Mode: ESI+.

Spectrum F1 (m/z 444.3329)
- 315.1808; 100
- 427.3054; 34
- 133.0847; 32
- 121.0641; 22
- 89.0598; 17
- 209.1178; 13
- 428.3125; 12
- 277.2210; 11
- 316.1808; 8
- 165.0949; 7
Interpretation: Best ion formula, uncertain: C24H46NO6+. (p = 0.81). Elutes at 5.5 min.
Peak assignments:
- 209.1178 = C12H17O3+
- 315.1808 = C16H27O6+
- 427.3054 = C24H43O6+ (NH3 lost)

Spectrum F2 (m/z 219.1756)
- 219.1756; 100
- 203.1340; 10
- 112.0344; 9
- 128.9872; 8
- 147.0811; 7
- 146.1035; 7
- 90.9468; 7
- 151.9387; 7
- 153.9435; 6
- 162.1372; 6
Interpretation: Best ion formula, uncertain: C15H23O+. A better scan would help confirm this. Elutes at 5.5 min.

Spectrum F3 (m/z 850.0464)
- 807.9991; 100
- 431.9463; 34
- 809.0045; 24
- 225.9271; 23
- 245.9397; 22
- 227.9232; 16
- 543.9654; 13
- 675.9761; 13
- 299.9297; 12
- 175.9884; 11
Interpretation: Mass differences fit C3H6 to 807.9991. Formula: undetermined. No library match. Elutes at 5.5 min.

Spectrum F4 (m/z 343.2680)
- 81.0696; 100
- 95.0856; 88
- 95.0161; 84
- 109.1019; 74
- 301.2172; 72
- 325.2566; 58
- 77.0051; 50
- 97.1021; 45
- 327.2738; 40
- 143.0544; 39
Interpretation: Best ion formula, uncertain: C20H39O2S+. A better scan would help confirm this. Elutes at 5.5 min.

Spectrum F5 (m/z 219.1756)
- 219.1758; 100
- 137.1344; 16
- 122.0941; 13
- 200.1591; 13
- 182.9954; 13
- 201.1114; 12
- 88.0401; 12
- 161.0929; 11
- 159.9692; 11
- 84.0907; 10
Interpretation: Best ion formula, uncertain: C15H23O+. A better scan would help confirm this. Elutes at 5.6 min.

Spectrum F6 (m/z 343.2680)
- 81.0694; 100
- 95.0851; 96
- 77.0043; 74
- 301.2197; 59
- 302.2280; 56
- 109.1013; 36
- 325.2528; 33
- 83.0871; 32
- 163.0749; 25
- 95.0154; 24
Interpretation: Mass differences fit C3H6 to 301.2197. Small ions: 109.1013 C8H13+, 95.0851 C7H11+, 81.0694 C6H9+. Formula: undetermined. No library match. Elutes at 5.6 min.

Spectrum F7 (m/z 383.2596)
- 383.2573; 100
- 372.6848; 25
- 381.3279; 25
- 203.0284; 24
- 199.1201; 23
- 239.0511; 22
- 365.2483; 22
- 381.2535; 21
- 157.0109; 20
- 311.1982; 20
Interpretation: Best ion formula, uncertain: C25H35O3+. A better scan would help confirm this. Much of the strong signal is not assigned to this ion. Elutes at 5.6 min.

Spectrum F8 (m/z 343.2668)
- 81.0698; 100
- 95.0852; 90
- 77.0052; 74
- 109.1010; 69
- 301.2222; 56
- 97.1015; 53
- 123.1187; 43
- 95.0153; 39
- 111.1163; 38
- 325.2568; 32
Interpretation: Likely formula C20H38O2S ([M+H]+, ion C20H39O2S+). (p = 0.74). Elutes at 5.6 min.
Peak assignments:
- 77.0052 = C2H5OS+
- 81.0698 = C6H9+
- 95.0852 = C7H11+
- 97.1015 = C7H13+
- 109.1010 = C8H13+
- 111.1163 = C8H15+
- 325.2568 = C20H37OS+ (H2O lost)

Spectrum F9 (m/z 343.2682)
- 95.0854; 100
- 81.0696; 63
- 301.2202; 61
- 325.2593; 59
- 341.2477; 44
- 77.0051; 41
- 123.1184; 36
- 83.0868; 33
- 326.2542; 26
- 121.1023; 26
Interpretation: Best ion formula, uncertain: C20H39O2S+. A better scan would help confirm this. Elutes at 5.6 min.

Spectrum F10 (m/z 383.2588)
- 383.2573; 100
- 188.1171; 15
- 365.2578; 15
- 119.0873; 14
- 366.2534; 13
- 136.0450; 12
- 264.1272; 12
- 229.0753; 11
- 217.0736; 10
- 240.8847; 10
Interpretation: Best ion formula, uncertain: C25H35O3+. A better scan would help confirm this. Elutes at 5.6 min.

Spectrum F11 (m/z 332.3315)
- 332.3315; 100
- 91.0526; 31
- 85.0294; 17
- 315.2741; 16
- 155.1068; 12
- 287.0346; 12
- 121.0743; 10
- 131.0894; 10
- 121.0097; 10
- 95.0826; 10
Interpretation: Best ion formula, uncertain: C23H42N+. Much of the strong signal is not assigned to this ion. Elutes at 5.6 min.

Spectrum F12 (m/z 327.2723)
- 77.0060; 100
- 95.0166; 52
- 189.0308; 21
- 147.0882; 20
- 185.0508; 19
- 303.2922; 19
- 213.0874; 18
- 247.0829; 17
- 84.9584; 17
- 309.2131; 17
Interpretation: Formula: undetermined. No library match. Elutes at 5.6 min.

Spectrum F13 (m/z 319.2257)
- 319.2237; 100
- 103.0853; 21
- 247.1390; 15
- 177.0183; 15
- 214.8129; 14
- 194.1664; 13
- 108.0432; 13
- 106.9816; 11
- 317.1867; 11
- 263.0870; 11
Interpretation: Best ion formula, uncertain: C18H32NaO3+. Another ion of the same compound would help confirm this. Elutes at 5.7 min.

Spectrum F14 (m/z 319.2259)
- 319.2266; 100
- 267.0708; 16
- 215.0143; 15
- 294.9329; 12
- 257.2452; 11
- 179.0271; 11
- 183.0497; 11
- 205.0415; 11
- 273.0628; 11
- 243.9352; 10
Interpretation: Ion formula C18H32NaO3+; adduct and structure open. Another ion of the same compound would help confirm this. Much of the strong signal is not assigned to this ion. Elutes at 5.7 min.

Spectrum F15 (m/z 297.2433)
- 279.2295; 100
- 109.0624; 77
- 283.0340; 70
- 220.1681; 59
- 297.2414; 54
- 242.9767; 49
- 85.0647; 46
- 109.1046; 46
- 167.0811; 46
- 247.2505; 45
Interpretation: Best ion formula, uncertain: C18H33O3+. Much of the strong signal is not assigned to this ion. Elutes at 5.7 min.

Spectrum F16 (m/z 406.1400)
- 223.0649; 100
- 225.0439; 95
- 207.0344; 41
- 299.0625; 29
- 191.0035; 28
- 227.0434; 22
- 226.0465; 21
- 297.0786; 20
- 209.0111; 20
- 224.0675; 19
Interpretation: Reads as siloxane background ion. (p = 0.95). Elutes at 5.8 min.

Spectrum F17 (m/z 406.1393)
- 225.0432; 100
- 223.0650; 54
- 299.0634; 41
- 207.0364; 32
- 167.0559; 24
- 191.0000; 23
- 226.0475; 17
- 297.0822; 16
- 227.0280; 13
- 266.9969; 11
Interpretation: Reads as siloxane background ion. (p = 0.95). Elutes at 5.8 min.

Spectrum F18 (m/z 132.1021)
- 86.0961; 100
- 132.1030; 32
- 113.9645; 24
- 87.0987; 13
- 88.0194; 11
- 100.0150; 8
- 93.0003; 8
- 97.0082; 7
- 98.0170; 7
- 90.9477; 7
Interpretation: Likely formula C6H13NO2 ([M+H]+, ion C6H14NO2+). Class: Carboxylic acids and derivatives. A better scan would help confirm this. (p = 0.91). Elutes at 5.8 min.
Candidates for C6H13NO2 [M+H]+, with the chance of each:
- Leucine, CC(C)CC(N)C(=O)O 0.21
- Isoleucine, CCC(C)C(N)C(=O)O 0.03
- none of these 0.76
Peak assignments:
- 86.0961 = C5H12N+ (CH2O2 lost)
- 132.1030 = C6H14NO2+ precursor

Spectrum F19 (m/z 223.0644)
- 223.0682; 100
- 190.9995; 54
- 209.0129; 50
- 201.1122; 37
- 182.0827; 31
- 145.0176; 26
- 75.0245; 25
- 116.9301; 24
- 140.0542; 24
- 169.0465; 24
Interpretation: Mass differences fit C6H6 to 145.0176. Formula: undetermined. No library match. Elutes at 5.8 min.

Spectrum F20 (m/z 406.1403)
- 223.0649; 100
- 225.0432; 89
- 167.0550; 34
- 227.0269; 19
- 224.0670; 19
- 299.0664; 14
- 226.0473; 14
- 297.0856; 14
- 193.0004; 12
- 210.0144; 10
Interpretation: Formula: undetermined. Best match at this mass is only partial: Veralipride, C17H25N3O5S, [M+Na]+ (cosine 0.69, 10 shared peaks). Elutes at 5.8 min.

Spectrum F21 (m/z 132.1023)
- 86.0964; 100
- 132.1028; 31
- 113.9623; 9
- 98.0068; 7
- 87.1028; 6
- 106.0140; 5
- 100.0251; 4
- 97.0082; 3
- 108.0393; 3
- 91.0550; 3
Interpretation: Likely formula C6H13NO2 ([M+H]+, ion C6H14NO2+). Class: Carboxylic acids and derivatives. A better scan would help confirm this. (p = 0.93). Elutes at 5.8 min.
Candidates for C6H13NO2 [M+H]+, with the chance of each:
- Leucine, CC(C)CC(N)C(=O)O 0.47
- Isoleucine, CCC(C)C(N)C(=O)O 0.06
- none of these 0.47
Peak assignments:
- 86.0964 = C5H12N+ (CH2O2 lost)
- 132.1028 = C6H14NO2+ precursor

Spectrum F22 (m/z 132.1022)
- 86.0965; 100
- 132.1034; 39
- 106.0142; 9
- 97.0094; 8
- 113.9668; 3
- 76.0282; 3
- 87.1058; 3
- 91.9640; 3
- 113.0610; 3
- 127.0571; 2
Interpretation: Tentatively Leucine, CC(C)CC(N)C(=O)O or a related isomer (C6H13NO2, [M+H]+). Class: Carboxylic acids and derivatives. (p = 0.51). Elutes at 5.8 min.
Candidates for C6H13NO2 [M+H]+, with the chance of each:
- Leucine, CC(C)CC(N)C(=O)O 0.51
- Isoleucine, CCC(C)C(N)C(=O)O 0.07
- none of these 0.42
Peak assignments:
- 86.0965 = C5H12N+ (CH2O2 lost)
- 132.1034 = C6H14NO2+ precursor

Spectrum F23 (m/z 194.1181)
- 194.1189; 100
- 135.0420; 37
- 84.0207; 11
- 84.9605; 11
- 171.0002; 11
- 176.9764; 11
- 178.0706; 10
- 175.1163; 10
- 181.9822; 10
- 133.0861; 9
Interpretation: Best ion formula, uncertain: C11H16NO2+. Elutes at 5.8 min.

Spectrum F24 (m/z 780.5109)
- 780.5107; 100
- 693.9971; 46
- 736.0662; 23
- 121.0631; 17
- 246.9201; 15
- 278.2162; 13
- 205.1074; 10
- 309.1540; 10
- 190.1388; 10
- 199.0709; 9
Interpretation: Formula: undetermined. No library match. Elutes at 5.9 min.

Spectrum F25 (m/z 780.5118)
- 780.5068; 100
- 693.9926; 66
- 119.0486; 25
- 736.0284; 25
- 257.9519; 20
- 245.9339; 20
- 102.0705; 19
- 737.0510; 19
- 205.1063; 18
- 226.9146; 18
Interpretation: Formula: undetermined. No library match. Elutes at 5.9 min.

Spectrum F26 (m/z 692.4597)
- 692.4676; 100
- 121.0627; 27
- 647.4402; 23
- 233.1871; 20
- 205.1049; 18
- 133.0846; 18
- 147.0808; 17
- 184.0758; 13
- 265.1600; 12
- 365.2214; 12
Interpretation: Mass differences fit CH3NO to 647.4402. Formula: undetermined. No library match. Elutes at 5.9 min.

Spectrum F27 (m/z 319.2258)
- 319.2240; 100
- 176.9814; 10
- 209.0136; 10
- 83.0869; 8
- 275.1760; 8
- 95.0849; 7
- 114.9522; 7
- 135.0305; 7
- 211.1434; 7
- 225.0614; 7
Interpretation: Best ion formula, uncertain: C18H32NaO3+. Another ion of the same compound would help confirm this. Elutes at 5.9 min.

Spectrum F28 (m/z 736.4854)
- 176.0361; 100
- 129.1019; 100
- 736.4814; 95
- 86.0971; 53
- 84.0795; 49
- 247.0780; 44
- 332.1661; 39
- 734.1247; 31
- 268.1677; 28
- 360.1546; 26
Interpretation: Small ions: 86.0971 C5H12N+. Possible markers: 86.0971 (leucine or isoleucine immonium). Formula: undetermined. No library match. Elutes at 5.9 min.

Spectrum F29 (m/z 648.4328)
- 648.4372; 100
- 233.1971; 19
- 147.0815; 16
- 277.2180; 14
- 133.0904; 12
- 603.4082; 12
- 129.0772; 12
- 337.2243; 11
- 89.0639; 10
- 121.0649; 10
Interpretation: Best ion formula, uncertain: C33H62NO11+. The call may need more than this one scan. Elutes at 5.9 min.

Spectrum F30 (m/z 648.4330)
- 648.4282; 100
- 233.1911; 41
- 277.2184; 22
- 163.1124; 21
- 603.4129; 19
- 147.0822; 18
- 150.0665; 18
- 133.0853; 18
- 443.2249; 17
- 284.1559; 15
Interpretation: Mass differences fit CH3NO to 603.4129. Small ions: 163.1124 C11H15O+. Formula: undetermined. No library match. Elutes at 5.9 min.

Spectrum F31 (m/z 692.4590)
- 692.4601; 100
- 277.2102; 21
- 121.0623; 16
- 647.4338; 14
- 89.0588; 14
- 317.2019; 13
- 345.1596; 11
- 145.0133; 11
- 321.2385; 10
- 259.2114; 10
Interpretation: Formula: undetermined. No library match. Elutes at 5.9 min.

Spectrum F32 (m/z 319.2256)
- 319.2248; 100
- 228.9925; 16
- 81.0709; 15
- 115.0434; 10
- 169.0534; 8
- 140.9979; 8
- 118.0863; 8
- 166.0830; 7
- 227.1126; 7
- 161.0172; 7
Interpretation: Best ion formula, uncertain: C18H32NaO3+. Another ion of the same compound would help confirm this. Elutes at 5.9 min.

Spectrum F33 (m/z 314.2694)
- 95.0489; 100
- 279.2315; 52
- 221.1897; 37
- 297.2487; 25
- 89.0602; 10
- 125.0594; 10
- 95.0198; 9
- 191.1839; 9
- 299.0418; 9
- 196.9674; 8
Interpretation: Likely formula C18H32O3 ([M+NH4]+, ion C18H36NO3+). (p = 0.73). Elutes at 6.0 min.
Candidates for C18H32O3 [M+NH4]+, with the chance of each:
- 3-oxo-2-pentyl-cyclopentaneoctanoic acid, CCCCCC1C(=O)CCC1CCCCCCCC(=O)O 0.30
- Rhizobialide, CCCCCCC(=O)CCCCCCCC1CCC(=O)O1 0.07
- 7-undecoxyhepta-3,4-dienoic acid, CCCCCCCCCCCOCCC=C=CCC(=O)O 0.03
- none of these 0.60
Peak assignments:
- 95.0489 = C6H7O+
- 125.0594 = C7H9O2+
- 221.1897 = C15H25O+ (C3H11NO2 lost)
- 279.2315 = C18H31O2+ (H2O + NH3 lost)

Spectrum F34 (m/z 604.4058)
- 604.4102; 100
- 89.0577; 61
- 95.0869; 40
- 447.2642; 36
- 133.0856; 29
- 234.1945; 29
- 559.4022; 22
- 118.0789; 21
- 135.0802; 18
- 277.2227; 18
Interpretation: Best ion formula, uncertain: C31H58NO10+. The call may need more than this one scan. Elutes at 6.0 min.

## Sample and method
Acquired on: maXis
Run type: blank
Data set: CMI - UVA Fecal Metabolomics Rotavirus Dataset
